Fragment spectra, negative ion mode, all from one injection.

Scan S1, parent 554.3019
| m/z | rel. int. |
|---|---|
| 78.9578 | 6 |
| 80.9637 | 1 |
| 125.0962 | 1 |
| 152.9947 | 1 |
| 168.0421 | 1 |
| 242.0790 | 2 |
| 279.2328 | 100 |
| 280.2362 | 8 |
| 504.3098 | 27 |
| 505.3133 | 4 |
Likely the lipid LPC 18:2 (C26H50NO7P, [M+Cl]-). Energy setting: 27.5.
Annotated peaks: m/z 279.2328 C18H31O2-

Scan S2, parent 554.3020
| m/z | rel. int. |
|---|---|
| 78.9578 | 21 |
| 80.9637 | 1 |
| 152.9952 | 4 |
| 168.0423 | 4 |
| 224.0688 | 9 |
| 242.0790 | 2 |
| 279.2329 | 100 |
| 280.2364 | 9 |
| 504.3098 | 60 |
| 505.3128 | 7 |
Likely the lipid LPC 18:2 (C26H50NO7P, [M+Cl]-). Energy setting: 27.5.
Annotated peaks: m/z 279.2329 C18H31O2-

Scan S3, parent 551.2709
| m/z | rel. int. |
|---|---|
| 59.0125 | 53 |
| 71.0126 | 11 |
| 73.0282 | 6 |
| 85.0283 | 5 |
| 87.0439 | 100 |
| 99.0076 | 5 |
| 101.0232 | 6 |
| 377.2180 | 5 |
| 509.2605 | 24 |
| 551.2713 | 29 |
Ion C25H43O13-, likely [M-H]- of C25H44O13; structure open. Energy setting: 27.5.

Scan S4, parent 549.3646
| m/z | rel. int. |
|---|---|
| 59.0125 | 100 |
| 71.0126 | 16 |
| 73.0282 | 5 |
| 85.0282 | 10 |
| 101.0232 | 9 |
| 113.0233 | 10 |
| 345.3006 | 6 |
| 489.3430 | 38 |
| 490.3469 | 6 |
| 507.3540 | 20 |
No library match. No confident formula. Mass differences fit C2H2O to 507.3540, C2H4O2 to 489.3430. Energy setting: 27.5.

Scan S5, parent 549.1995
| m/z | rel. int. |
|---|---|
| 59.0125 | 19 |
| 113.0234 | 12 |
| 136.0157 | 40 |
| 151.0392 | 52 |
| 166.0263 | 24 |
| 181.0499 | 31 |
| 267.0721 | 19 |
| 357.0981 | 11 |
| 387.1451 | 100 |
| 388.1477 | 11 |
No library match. No confident formula. Small ions: 166.0263 C6H4N3O3-. Energy setting: 27.5.

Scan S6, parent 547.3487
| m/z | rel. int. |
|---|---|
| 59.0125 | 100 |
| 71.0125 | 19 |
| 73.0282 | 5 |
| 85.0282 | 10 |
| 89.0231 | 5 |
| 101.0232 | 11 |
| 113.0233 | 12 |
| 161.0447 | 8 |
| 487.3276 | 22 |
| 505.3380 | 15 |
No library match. No confident formula. Mass differences fit C2H2O to 505.3380, C2H4O2 to 487.3276. Energy setting: 27.5.

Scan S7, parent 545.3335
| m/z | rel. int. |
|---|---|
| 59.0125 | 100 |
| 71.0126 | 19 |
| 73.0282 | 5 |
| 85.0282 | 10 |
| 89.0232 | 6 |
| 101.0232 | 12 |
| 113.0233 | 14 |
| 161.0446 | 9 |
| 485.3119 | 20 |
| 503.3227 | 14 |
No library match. No confident formula. Mass differences fit C2H2O to 503.3227, C2H4O2 to 485.3119. Energy setting: 27.5.

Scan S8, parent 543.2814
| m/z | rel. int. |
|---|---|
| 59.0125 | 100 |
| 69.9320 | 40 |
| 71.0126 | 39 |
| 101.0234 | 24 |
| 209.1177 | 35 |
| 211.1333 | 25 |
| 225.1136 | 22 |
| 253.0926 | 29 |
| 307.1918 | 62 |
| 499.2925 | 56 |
Ion formula C27H43O11-; adduct and structure open. Energy setting: 27.5.
Annotated peaks: m/z 499.2925 C26H43O9- (CO2 lost); m/z 307.1918 C18H27O4-; m/z 253.0926 C9H17O8-; m/z 225.1136 C12H17O4-; m/z 211.1333 C12H19O3-; m/z 209.1177 C12H17O3-

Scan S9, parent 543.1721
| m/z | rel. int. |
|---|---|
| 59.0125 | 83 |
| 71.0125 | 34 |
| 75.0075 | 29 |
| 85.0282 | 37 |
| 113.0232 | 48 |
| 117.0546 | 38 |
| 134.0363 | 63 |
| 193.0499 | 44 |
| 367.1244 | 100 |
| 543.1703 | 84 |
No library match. No confident formula. Energy setting: 27.5.

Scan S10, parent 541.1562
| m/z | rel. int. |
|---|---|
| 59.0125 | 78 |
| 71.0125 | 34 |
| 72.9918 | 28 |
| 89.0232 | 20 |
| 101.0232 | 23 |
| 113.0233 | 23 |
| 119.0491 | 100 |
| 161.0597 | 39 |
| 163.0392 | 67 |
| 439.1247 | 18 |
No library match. No confident formula. Energy setting: 27.5.

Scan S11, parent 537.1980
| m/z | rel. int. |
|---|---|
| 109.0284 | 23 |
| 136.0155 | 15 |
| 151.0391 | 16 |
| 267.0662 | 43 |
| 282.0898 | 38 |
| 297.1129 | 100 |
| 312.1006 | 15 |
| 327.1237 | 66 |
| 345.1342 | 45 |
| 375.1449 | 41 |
[M-H]- of C26H34O12; a weak lead is COc1cc(C2OCC(C(O)c3ccc(OC4OC(CO)C(O)C(O)C4O)c(OC)c3)C2CO)ccc1O or something close to it. Energy setting: 27.5.
Possible structures for C26H34O12 [M-H]- (probability): COc1cc(C(O)C2COC(c3ccc(OC4OC(CO)C(O)C(O)C4O)c(OC)c3)C2CO)ccc1O, p=0.30; COc1cc(C2OCC(C(O)c3ccc(OC4OC(CO)C(O)C(O)C4O)c(OC)c3)C2CO)ccc1O, p=0.15; olivil 4-O-glucopyranoside, COc1cc(CC2(O)COC(c3ccc(OC4OC(CO)C(O)C(O)C4O)c(OC)c3)C2CO)ccc1O, p=0.03; other, p=0.52
Annotated peaks: m/z 375.1449 C20H23O7- (C6H10O5 lost); m/z 345.1342 C19H21O6- (C7H12O6 lost); m/z 327.1237 C19H19O5-; m/z 312.1006 C18H16O5-•; m/z 297.1129 C18H17O4-; m/z 282.0898 C17H14O4-•; m/z 267.0662 C16H11O4-

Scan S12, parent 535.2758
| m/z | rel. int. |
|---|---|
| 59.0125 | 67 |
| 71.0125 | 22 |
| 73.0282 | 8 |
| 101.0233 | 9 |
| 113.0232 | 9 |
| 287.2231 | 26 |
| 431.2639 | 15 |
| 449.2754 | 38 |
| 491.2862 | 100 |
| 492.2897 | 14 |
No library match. No confident formula. Mass differences fit CO2 to 491.2862, C3H2O3 to 449.2754. Energy setting: 27.5.

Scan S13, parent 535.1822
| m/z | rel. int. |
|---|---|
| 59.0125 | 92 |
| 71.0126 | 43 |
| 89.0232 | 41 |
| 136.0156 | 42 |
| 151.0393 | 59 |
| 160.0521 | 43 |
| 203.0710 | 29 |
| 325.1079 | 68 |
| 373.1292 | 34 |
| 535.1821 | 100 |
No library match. No confident formula. Mass differences fit C6H10O5 to 373.1292. Energy setting: 27.5.

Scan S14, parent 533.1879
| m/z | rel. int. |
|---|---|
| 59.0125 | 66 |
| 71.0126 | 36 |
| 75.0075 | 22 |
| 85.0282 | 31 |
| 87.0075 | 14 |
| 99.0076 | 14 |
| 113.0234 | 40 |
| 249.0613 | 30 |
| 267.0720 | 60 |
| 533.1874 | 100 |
Ion C23H33O14-, likely [M-H]- of C23H34O14; structure open. Energy setting: 27.5.

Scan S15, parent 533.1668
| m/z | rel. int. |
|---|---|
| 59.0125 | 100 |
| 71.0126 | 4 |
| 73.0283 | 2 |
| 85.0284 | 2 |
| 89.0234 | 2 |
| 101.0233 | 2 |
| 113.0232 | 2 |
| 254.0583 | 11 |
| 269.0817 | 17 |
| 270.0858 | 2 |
Ion formula probably C26H29O12-. Energy setting: 27.5.

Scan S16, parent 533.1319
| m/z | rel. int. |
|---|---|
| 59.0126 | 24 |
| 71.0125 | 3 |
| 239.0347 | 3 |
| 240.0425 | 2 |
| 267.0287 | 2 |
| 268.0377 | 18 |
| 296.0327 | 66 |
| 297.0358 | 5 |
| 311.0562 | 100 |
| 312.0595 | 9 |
Ion C25H25O13-, likely [M+CH3COO]- of C23H22O11; structure open. Energy setting: 27.5.
Annotated peaks: m/z 311.0562 C17H11O6-; m/z 268.0377 C15H8O5-•

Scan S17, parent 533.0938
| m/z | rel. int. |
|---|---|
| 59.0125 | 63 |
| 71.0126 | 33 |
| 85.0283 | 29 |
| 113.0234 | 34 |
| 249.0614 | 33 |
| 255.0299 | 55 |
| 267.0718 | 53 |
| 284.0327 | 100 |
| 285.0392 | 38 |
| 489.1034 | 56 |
[M-H]- of C24H22O14; a weak lead is UNII-Y21Y84KXUM, O=C(O)CC(=O)OCC1OC(Oc2c(-c3ccc(O)cc3)oc3cc(O)cc(O)c3c2=O)C(O)C(O)C1O or something close to it. Energy setting: 27.5.

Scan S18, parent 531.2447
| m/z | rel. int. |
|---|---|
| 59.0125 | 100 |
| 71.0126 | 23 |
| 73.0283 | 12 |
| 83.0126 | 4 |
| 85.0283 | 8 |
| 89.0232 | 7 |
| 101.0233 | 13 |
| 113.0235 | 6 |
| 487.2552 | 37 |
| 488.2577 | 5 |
Ion formula probably C25H39O12-. The call may need more than this one scan. Energy setting: 27.5.

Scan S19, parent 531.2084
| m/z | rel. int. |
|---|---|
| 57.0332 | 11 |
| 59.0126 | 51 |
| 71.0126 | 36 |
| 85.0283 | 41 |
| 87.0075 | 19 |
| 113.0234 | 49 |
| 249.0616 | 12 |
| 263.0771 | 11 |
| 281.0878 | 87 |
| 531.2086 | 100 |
Ion C24H35O13-, likely [M-H]- of C24H36O13; structure open. Energy setting: 27.5.

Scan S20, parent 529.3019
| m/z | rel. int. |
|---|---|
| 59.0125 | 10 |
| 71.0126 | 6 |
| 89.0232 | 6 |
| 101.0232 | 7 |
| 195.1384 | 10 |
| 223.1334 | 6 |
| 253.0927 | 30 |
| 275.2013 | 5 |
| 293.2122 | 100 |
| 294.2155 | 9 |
A weak lead: MGMG 18:3;O, C27H46O10, [M-H]-. Energy setting: 27.5.
Annotated peaks: m/z 293.2122 C18H29O3-; m/z 275.2013 C18H27O2-; m/z 253.0927 C9H17O8-; m/z 223.1334 C13H19O3-; m/z 195.1384 C12H19O2-

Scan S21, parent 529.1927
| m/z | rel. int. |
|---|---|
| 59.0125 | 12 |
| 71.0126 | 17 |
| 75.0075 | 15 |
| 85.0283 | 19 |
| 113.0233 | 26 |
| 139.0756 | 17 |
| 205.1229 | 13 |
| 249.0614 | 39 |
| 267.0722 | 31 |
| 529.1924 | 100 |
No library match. No confident formula. Energy setting: 27.5.

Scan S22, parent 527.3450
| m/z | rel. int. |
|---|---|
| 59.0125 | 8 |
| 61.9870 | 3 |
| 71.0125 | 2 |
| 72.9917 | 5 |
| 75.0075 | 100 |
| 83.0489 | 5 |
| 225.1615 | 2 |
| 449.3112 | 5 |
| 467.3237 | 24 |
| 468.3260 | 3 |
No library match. Candidate ion formulas, none certain: C26H47N4O7- (score 0.17, explains 83%). Mass differences fit C2H4O2 to 467.3237. Energy setting: 27.5.

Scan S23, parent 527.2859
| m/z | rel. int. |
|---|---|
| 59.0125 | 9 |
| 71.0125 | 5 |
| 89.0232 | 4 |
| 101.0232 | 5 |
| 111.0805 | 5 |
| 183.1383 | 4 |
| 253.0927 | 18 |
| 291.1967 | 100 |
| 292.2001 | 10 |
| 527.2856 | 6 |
Ion C27H43O10-, likely [M-H]- of C27H44O10; structure open. Energy setting: 27.5.
Annotated peaks: m/z 527.2856 C27H43O10- precursor; m/z 291.1967 C18H27O3-; m/z 253.0927 C9H17O8-

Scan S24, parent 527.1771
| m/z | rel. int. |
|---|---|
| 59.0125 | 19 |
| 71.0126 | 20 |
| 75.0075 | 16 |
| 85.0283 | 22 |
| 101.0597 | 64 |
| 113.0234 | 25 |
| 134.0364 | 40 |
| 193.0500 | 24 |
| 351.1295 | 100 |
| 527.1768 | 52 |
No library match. No confident formula. Energy setting: 27.5.

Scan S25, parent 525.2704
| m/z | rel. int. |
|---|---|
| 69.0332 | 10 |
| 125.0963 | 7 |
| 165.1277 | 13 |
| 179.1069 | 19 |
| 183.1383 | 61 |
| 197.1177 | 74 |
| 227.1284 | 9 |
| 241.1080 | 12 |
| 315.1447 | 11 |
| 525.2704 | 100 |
Ion formula probably C27H41O10-. Energy setting: 27.5.
Annotated peaks: m/z 525.2704 C27H41O10- precursor; m/z 315.1447 C15H23O7-; m/z 241.1080 C12H17O5-; m/z 227.1284 C12H19O4-; m/z 197.1177 C11H17O3-; m/z 183.1383 C11H19O2-; m/z 179.1069 C11H15O2-; m/z 165.1277 C11H17O-; m/z 125.0963 C8H13O-

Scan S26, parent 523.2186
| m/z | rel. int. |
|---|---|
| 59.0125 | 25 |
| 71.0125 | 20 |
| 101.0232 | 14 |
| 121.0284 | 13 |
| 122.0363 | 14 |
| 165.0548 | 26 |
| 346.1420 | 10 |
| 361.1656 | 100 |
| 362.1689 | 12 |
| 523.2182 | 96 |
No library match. No confident formula. Mass differences fit C6H10O5 to 361.1656. Small ions: 122.0363 C5H4N3O-. Energy setting: 27.5.

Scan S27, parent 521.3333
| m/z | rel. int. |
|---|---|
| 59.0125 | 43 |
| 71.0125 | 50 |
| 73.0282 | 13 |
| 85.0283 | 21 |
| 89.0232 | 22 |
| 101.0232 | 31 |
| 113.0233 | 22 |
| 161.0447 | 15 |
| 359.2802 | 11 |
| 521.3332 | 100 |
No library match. Candidate ion formulas, none certain: C27H45N4O6- (score 0.20, explains 93%). Mass differences fit C6H10O5 to 359.2802. Energy setting: 27.5.

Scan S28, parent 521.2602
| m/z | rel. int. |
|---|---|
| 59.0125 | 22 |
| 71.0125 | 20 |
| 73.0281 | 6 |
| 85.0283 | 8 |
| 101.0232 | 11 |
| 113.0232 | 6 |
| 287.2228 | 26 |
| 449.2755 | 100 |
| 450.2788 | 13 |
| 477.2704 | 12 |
Ion formula probably C24H41O12-. The call may need more than this one scan. Energy setting: 27.5.
Annotated peaks: m/z 477.2704 C23H41O10- (CO2 lost); m/z 449.2755 C22H41O9- (C2O3 lost); m/z 287.2228 C16H31O4-

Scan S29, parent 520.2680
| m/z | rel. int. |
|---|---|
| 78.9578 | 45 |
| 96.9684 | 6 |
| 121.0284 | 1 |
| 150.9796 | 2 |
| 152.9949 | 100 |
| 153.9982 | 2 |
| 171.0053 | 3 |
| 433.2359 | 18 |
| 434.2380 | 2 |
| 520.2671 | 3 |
Ion formula probably C24H43NO9P-. The call may need more than this one scan. Energy setting: 27.5.

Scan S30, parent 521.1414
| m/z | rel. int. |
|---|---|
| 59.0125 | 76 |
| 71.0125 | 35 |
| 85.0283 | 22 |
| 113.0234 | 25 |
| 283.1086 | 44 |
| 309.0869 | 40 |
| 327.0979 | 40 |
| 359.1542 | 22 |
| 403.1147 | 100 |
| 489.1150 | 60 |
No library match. Candidate ion formulas, none certain: C15H31N4O12P2- (score 0.49, explains 100%). Mass differences fit CH4O to 489.1150. Energy setting: 27.5.

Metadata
Species named by the depositors: Sesbania cannabina
Acquired on: Q Exactive
Study: Reference metabolome of Sesbania cannabina, several tissues, redundant spectra removed
